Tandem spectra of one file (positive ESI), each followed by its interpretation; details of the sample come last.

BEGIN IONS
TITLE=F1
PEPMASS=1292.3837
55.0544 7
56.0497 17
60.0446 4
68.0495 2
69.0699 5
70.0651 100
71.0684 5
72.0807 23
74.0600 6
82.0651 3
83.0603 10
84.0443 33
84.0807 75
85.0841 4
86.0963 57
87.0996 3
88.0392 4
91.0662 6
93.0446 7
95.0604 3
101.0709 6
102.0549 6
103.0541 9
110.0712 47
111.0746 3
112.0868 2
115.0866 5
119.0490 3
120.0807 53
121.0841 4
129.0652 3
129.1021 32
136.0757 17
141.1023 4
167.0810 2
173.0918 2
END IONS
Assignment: By mass alone: 136.0757 C8H10NO+, 129.1021 C6H13N2O+, 120.0807 C8H10N+, 115.0866 C5H11N2O+, 110.0712 C5H8N3+, 103.0541 C8H7+, 102.0549 C4H8NO2+, 101.0709 C4H9N2O+, 93.0446 C5H5N2+, 86.0963 C5H12N+, 84.0807 C5H10N+, 84.0443 C4H6NO+, 83.0603 C4H7N2+, 74.0600 C3H8NO+, 72.0807 C4H10N+, 70.0651 C4H8N+, 56.0497 C3H6N+, 55.0544 C4H7+. Often a marker: 136.0757 (tyrosine immonium), 120.0807 (phenylalanine immonium), 110.0712 (histidine immonium); isomers are possible. Elutes at 5.1 min.

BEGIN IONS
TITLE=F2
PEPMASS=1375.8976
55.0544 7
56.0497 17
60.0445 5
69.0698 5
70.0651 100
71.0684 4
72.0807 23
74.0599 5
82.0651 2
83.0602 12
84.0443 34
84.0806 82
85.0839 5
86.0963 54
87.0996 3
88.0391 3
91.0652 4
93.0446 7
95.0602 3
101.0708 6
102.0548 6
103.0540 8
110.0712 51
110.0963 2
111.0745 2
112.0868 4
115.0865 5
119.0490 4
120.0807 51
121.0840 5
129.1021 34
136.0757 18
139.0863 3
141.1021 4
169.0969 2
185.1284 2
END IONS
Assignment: By mass alone: 136.0757 C8H10NO+, 129.1021 C6H13N2O+, 120.0807 C8H10N+, 115.0865 C5H11N2O+, 110.0712 C5H8N3+, 103.0540 C8H7+, 102.0548 C4H8NO2+, 101.0708 C4H9N2O+, 93.0446 C5H5N2+, 86.0963 C5H12N+, 84.0806 C5H10N+, 84.0443 C4H6NO+, 83.0602 C4H7N2+, 72.0807 C4H10N+, 70.0651 C4H8N+, 69.0698 C5H9+, 56.0497 C3H6N+, 55.0544 C4H7+. Often a marker: 136.0757 (tyrosine immonium), 120.0807 (phenylalanine immonium), 110.0712 (histidine immonium); isomers are possible. Elutes at 5.1 min.

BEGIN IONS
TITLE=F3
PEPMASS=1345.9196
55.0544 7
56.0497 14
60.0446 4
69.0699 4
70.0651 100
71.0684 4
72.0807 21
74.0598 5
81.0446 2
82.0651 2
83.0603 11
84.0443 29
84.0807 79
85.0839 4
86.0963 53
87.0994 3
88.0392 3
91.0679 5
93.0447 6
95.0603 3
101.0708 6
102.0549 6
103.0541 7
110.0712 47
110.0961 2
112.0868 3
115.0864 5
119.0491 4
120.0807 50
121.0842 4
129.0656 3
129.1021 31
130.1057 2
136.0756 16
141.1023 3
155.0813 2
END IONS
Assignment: By mass alone: 136.0756 C8H10NO+, 129.1021 C6H13N2O+, 120.0807 C8H10N+, 110.0712 C5H8N3+, 103.0541 C8H7+, 102.0549 C4H8NO2+, 101.0708 C4H9N2O+, 93.0447 C5H5N2+, 86.0963 C5H12N+, 84.0807 C5H10N+, 84.0443 C4H6NO+, 83.0603 C4H7N2+, 74.0598 C3H8NO+, 72.0807 C4H10N+, 70.0651 C4H8N+, 56.0497 C3H6N+, 55.0544 C4H7+. Often a marker: 136.0756 (tyrosine immonium), 120.0807 (phenylalanine immonium), 110.0712 (histidine immonium); isomers are possible. Elutes at 5.1 min.

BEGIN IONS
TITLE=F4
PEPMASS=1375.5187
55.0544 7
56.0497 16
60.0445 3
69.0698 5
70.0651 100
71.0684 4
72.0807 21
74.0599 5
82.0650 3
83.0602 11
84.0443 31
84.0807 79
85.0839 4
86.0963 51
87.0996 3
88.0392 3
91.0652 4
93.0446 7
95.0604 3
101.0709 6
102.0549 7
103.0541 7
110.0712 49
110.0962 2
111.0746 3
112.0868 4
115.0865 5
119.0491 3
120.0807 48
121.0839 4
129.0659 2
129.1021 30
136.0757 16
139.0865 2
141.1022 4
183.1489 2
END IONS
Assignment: By mass alone: 136.0757 C8H10NO+, 129.1021 C6H13N2O+, 120.0807 C8H10N+, 110.0712 C5H8N3+, 103.0541 C8H7+, 102.0549 C4H8NO2+, 101.0709 C4H9N2O+, 93.0446 C5H5N2+, 86.0963 C5H12N+, 84.0807 C5H10N+, 84.0443 C4H6NO+, 83.0602 C4H7N2+, 74.0599 C3H8NO+, 72.0807 C4H10N+, 70.0651 C4H8N+, 69.0698 C5H9+, 56.0497 C3H6N+, 55.0544 C4H7+. Often a marker: 136.0757 (tyrosine immonium), 120.0807 (phenylalanine immonium), 110.0712 (histidine immonium); isomers are possible. Elutes at 5.1 min.

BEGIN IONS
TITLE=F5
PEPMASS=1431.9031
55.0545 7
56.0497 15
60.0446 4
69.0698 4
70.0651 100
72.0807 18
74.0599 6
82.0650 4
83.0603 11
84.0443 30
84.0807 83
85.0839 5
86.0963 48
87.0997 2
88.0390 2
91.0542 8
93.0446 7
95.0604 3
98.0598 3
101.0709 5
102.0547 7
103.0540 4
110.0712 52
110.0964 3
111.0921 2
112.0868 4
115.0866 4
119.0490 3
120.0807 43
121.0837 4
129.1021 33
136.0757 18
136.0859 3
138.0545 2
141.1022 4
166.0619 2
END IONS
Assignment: By mass alone: 136.0757 C8H10NO+, 129.1021 C6H13N2O+, 120.0807 C8H10N+, 110.0712 C5H8N3+, 102.0547 C4H8NO2+, 93.0446 C5H5N2+, 91.0542 C7H7+, 86.0963 C5H12N+, 84.0807 C5H10N+, 84.0443 C4H6NO+, 83.0603 C4H7N2+, 74.0599 C3H8NO+, 72.0807 C4H10N+, 70.0651 C4H8N+, 56.0497 C3H6N+, 55.0545 C4H7+. Often a marker: 136.0757 (tyrosine immonium), 120.0807 (phenylalanine immonium), 110.0712 (histidine immonium); isomers are possible. Elutes at 5.1 min.

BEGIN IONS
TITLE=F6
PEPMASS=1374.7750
55.0544 7 C4H7+
56.0497 16 C3H6N+
60.0446 4
69.0698 6 C5H9+
70.0651 100 C4H8N+
71.0685 4
72.0807 22 C4H10N+
74.0598 5 C3H8NO+
82.0650 3
83.0602 10 C4H7N2+
84.0443 30 C4H6NO+
84.0807 80 C5H10N+
85.0840 5
86.0963 53 C5H12N+
88.0392 3
91.0680 6
93.0447 6 C5H5N2+
95.0603 3
101.0708 6 C4H9N2O+
102.0550 6 C4H8NO2+
103.0541 8 C8H7+
110.0712 47 C5H8N3+
110.0965 3
111.0744 3
112.0868 4
115.0866 5 C5H11N2O+
119.0492 3
120.0807 45 C8H10N+
121.0837 4
129.0657 2
129.1021 30 C6H13N2O+
130.1055 2
136.0756 17 C8H10NO+
141.1022 3
169.0966 2
183.1491 2
END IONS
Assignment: Ion formula probably C72H104N13O14+. This ion alone may not settle the call. Elutes at 5.1 min.

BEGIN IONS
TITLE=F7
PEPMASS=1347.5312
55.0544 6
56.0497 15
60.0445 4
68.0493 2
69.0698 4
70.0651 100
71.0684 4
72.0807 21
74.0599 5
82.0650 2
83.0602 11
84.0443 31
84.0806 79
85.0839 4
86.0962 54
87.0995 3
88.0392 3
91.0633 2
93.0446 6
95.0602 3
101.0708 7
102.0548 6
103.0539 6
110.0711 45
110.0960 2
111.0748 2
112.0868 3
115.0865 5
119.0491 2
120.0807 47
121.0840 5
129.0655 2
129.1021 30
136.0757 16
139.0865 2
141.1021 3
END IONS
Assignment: By mass alone: 136.0757 C8H10NO+, 129.1021 C6H13N2O+, 120.0807 C8H10N+, 115.0865 C5H11N2O+, 110.0711 C5H8N3+, 103.0539 C8H7+, 102.0548 C4H8NO2+, 101.0708 C4H9N2O+, 93.0446 C5H5N2+, 86.0962 C5H12N+, 84.0806 C5H10N+, 84.0443 C4H6NO+, 83.0602 C4H7N2+, 74.0599 C3H8NO+, 72.0807 C4H10N+, 70.0651 C4H8N+, 56.0497 C3H6N+, 55.0544 C4H7+. Often a marker: 136.0757 (tyrosine immonium), 120.0807 (phenylalanine immonium), 110.0711 (histidine immonium); isomers are possible. Elutes at 5.1 min.

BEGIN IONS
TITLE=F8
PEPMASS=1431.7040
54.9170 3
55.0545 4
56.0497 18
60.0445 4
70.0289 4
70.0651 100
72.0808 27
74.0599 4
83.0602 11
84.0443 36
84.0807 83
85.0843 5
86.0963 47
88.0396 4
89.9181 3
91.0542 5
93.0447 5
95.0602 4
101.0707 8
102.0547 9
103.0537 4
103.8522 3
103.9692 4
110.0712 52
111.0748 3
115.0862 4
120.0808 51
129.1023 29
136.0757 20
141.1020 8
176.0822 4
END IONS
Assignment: By mass alone: 141.1020 C7H13N2O+, 136.0757 C8H10NO+, 129.1023 C6H13N2O+, 120.0808 C8H10N+, 110.0712 C5H8N3+, 102.0547 C4H8NO2+, 101.0707 C4H9N2O+, 93.0447 C5H5N2+, 86.0963 C5H12N+, 84.0807 C5H10N+, 84.0443 C4H6NO+, 83.0602 C4H7N2+, 72.0808 C4H10N+, 70.0651 C4H8N+, 56.0497 C3H6N+. Often a marker: 136.0757 (tyrosine immonium), 120.0808 (phenylalanine immonium), 110.0712 (histidine immonium); isomers are possible. Elutes at 5.1 min.

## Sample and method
Source: Mus musculus
MS platform: Q Exactive
Material: blood serum
Extract: 70% methanol
Data set: BAAT knockout mouse metabolome
